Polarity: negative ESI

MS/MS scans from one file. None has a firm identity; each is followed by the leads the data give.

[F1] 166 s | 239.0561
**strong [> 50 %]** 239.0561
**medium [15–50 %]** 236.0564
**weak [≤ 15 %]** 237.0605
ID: The ion is C11H11O6-. This scan alone may not settle the call.

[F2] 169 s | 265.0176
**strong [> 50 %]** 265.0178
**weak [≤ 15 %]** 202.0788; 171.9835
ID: Ion C12H9O5S-, likely [M-H]- of C12H10O5S; structure open.

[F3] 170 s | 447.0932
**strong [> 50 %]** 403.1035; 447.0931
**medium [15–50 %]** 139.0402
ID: Ion formula probably C21H19O11-. This scan alone may not settle the call. (p = 0.85).
Annotated peaks: 139.0402 = C7H7O3-; 403.1035 = C20H19O9- (CO2 lost); 447.0931 = C21H19O11- (precursor)

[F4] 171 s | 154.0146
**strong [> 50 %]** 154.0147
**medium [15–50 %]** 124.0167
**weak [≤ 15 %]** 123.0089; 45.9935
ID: Ion C6H4NO4-, likely [M-H]- of C6H5NO4; structure open.

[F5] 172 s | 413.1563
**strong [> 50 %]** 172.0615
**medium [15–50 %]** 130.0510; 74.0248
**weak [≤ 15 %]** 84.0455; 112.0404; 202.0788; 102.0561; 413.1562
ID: Ranked ion formulas (unconfirmed): C18H25N2O9- (score 0.83, explains 100%). If right, neutral C18H26N2O9, [M-H]-. If C18H25N2O9-: fragment formulas: 172.0615 C7H10NO4-, 130.0510 C5H8NO3-, 112.0404 C5H6NO2-, 102.0561 C4H8NO2-, 84.0455 C4H6NO-, 74.0248 C2H4NO2-. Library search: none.

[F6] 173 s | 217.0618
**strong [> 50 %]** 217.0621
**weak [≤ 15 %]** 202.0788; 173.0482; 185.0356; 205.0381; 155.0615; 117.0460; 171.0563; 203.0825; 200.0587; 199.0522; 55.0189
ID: The ion is C11H9N2O3-. (p = 1.00).
Annotated peaks: 55.0189 = C3H3O-; 117.0460 = C7H5N2-; 155.0615 = C10H7N2- (CH2O3 lost); 171.0563 = C10H7N2O- (CH2O2 lost); 173.0482 = C10H7NO2-•; 199.0522 = C11H7N2O2- (H2O lost); 200.0587 = C11H8N2O2-•; 217.0621 = C11H9N2O3- (precursor)

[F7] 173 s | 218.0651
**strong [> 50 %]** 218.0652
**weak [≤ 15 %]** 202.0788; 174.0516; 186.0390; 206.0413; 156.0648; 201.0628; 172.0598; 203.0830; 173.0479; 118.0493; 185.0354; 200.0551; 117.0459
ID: The ion is C11H9N2O3-. What was isolated is the M+1 isotope of that ion.

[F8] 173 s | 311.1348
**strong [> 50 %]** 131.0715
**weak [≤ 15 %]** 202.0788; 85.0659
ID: Ion formula probably C12H23O9-. (p = 0.68).
Annotated peaks: 131.0715 = C6H11O3-

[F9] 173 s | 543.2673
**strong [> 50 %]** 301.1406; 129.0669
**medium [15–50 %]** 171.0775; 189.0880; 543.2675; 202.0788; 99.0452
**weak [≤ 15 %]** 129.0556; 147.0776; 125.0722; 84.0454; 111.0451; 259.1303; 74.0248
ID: Ranked ion formulas (unconfirmed): C24H39N4O10- (score 0.60, explains 100%). If right, neutral C24H40N4O10, [M-H]-. If C24H39N4O10-: main product ions: 301.1406 C13H21N2O6-, 259.1303 C11H19N2O5-, 189.0880 C7H13N2O4-, 171.0775 C7H11N2O3-, 147.0776 C5H11N2O3-, 129.0669 C5H9N2O2-, 129.0556 C6H9O3-, 125.0722 C6H9N2O-, 111.0451 C6H7O2-, 99.0452 C5H7O2-, 84.0454 C4H6NO-. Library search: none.

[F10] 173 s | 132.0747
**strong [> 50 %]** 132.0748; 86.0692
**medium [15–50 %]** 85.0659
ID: The ion is C6H11O3-. What was isolated is the M+1 isotope of that ion.

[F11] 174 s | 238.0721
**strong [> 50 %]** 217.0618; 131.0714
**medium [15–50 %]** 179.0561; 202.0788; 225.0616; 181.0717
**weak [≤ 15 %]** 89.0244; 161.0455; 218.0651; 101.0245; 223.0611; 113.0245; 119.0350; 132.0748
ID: Small ions: 113.0245 C5H5O3-, 101.0245 C4H5O3-, 89.0244 C3H5O3-. No confident formula. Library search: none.

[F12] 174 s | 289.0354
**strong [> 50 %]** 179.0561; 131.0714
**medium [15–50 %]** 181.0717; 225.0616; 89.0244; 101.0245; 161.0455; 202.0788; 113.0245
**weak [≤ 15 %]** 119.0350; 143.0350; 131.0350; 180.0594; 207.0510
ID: The ion is C14H9O7-. This scan alone may not settle the call. Much of the strong signal is not assigned to this ion.

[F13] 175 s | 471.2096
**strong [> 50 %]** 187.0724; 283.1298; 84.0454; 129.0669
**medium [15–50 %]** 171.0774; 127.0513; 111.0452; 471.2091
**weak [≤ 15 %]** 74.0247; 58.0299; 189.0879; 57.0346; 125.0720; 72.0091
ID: Ranked ion formulas (unconfirmed): C20H31N4O9- (score 0.57, explains 100%). If right, neutral C20H32N4O9, [M-H]-. If C20H31N4O9-: main product ions: 283.1298 C13H19N2O5-, 189.0879 C7H13N2O4-, 187.0724 C7H11N2O4-, 171.0774 C7H11N2O3-, 129.0669 C5H9N2O2-, 127.0513 C5H7N2O2-, 125.0720 C6H9N2O-, 111.0452 C6H7O2-, 84.0454 C4H6NO-, 74.0247 C2H4NO2-, 72.0091 C2H2NO2-, 58.0299 C2H4NO-, 57.0346 C3H5O-. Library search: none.

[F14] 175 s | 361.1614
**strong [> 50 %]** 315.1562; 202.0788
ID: The ion is C15H25N2O8-. Class: Carboxylic acids and derivatives. This ion alone may not settle the call. (p = 0.96).
Annotated peaks: 315.1562 = C14H23N2O6- (CH2O2 lost)

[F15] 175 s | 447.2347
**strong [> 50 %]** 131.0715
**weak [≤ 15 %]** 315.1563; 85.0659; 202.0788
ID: Ranked ion formulas (unconfirmed): C20H35N2O9- (score 0.81, explains 100%). If right, neutral C20H36N2O9, [M-H]-. If C20H35N2O9-: main product ions: 315.1563 C14H23N2O6-, 131.0715 C6H11O3-, 85.0659 C5H9O-. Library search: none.

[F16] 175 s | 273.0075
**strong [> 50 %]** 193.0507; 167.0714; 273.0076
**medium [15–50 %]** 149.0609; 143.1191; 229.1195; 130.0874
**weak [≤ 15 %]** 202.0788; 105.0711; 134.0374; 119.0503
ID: Ion C10H9O7S-, likely [M-H]- of C10H10O7S; structure open.

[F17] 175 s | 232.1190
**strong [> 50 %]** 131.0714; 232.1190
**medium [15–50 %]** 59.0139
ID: Ion C10H18NO5-, likely [M-H]- of C10H19NO5; structure open. Class: Carboxylic acids and derivatives. This scan alone may not settle the call. (p = 0.84).
Annotated peaks: 59.0139 = C2H3O2-; 131.0714 = C6H11O3-; 232.1190 = C10H18NO5- (precursor)

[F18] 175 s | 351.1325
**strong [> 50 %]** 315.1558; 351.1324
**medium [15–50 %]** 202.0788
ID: Ion formula probably C14H24ClN2O6-. (p = 0.57).
Annotated peaks: 315.1558 = C14H23N2O6- (HCl lost); 351.1324 = C14H24ClN2O6- (precursor)

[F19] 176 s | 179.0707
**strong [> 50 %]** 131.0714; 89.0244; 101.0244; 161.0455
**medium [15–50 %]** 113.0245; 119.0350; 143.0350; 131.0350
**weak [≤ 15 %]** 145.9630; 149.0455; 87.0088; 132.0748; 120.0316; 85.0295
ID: Ion formula probably C10H11O3-. This scan alone may not settle the call.

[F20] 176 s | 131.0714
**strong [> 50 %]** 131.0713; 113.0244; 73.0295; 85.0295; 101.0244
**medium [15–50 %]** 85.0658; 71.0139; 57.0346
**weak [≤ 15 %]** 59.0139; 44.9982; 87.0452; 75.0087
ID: The ion is C6H11O3-. (p = 1.00).
Annotated peaks: 44.9982 = CHO2- (C5H10O lost); 57.0346 = C3H5O- (C3H6O2 lost); 59.0139 = C2H3O2- (C4H8O lost); 71.0139 = C3H3O2- (C3H8O lost); 73.0295 = C3H5O2- (C3H6O lost); 75.0087 = C2H3O3- (C4H8 lost); 85.0295 = C4H5O2- (C2H6O lost); 85.0658 = C5H9O- (CH2O2 lost); 87.0452 = C4H7O2- (C2H4O lost); 101.0244 = C4H5O3- (C2H6 lost); 131.0713 = C6H11O3- (precursor)

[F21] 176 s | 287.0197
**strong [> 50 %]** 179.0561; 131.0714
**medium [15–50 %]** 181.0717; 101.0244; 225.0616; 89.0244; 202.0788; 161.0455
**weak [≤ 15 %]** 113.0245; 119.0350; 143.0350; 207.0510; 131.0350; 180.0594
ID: Small ions: 131.0350 C5H7O4-, 119.0350 C4H7O4-, 101.0244 C4H5O3-, 89.0244 C3H5O3-. Commonly read as 89.0244 (lactate), though other structures fit. No confident formula. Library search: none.

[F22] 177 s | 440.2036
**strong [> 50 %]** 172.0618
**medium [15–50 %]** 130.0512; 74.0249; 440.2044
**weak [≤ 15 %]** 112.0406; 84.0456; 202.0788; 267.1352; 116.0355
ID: Ion formula probably C20H30N3O8-. (p = 0.72).
Annotated peaks: 74.0249 = C2H4NO2-; 84.0456 = C4H6NO-; 112.0406 = C5H6NO2-; 116.0355 = C4H6NO3-; 130.0512 = C5H8NO3-; 172.0618 = C7H10NO4-; 267.1352 = C13H19N2O4-; 440.2044 = C20H30N3O8- (precursor)

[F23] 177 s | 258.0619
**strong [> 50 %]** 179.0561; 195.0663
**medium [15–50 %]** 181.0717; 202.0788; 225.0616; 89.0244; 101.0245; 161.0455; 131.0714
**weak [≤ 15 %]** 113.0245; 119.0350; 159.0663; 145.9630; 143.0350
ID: Ion formula probably C10H12NO7-.

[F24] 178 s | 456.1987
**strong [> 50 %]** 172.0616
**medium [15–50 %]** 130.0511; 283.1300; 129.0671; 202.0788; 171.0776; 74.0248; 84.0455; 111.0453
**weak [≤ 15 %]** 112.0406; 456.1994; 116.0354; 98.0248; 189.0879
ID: Ranked ion formulas (unconfirmed): C20H30N3O9- (score 0.77, explains 100%). If right, neutral C20H31N3O9, [M-H]-. If C20H30N3O9-: main product ions: 283.1300 C13H19N2O5-, 189.0879 C7H13N2O4-, 172.0616 C7H10NO4-, 171.0776 C7H11N2O3-, 130.0511 C5H8NO3-, 129.0671 C5H9N2O2-, 116.0354 C4H6NO3-, 112.0406 C5H6NO2-, 111.0453 C6H7O2-, 98.0248 C4H4NO2-, 84.0455 C4H6NO-, 74.0248 C2H4NO2-. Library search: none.

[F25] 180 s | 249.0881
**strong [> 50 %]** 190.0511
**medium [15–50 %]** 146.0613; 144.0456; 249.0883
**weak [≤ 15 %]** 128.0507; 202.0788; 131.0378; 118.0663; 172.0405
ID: Likely 2-acetamido-4-(2-aminophenyl)-4-oxobutanoic acid, CC(=O)NC(CC(=O)c1ccccc1N)C(=O)O (C12H14N2O4, [M-H]-). (p = 0.83).
Annotated peaks: 118.0663 = C8H8N-; 128.0507 = C9H6N-; 144.0456 = C9H6NO-; 146.0613 = C9H8NO-; 172.0405 = C10H6NO2- (C2H7NO2 lost); 190.0511 = C10H8NO3- (piece *C(CC(=O)c1ccccc1N)C(=O)O); 249.0883 = C12H13N2O4- (precursor)
Structure candidates for C12H14N2O4 [M-H]-, most likely first: 2-acetamido-4-(2-aminophenyl)-4-oxobutanoic acid, CC(=O)NC(CC(=O)c1ccccc1N)C(=O)O 83%; other 17%

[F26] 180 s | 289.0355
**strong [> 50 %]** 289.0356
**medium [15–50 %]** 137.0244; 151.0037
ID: The ion is C14H9O7-. (p = 0.99).
Annotated peaks: 137.0244 = C7H5O3-; 289.0356 = C14H9O7- (precursor)

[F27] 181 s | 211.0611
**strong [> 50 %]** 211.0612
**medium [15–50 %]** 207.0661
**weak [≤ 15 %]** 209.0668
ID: The ion is C10H11O5-. This scan alone may not settle the call.

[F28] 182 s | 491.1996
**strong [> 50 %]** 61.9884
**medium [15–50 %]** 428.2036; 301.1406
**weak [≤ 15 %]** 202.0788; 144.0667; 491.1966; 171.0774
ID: Ranked ion formulas (unconfirmed): C19H31N4O11- (score 0.68, explains 100%). If C19H31N4O11-: assigned ions: 301.1406 C13H21N2O6-, 171.0774 C7H11N2O3-, 144.0667 C6H10NO3-. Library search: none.

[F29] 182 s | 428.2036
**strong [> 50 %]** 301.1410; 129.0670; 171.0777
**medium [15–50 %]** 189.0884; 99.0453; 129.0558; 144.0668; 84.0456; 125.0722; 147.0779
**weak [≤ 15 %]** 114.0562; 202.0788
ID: Ranked ion formulas (unconfirmed): C19H30N3O8- (score 0.78, explains 100%). If right, neutral C19H31N3O8, [M-H]-. If C19H30N3O8-: peaks explained: 301.1410 C13H21N2O6-, 189.0884 C7H13N2O4-, 171.0777 C7H11N2O3-, 147.0779 C5H11N2O3-, 144.0668 C6H10NO3-, 129.0670 C5H9N2O2-, 129.0558 C6H9O3-, 125.0722 C6H9N2O-, 114.0562 C5H8NO2-, 99.0453 C5H7O2-, 84.0456 C4H6NO-. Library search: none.
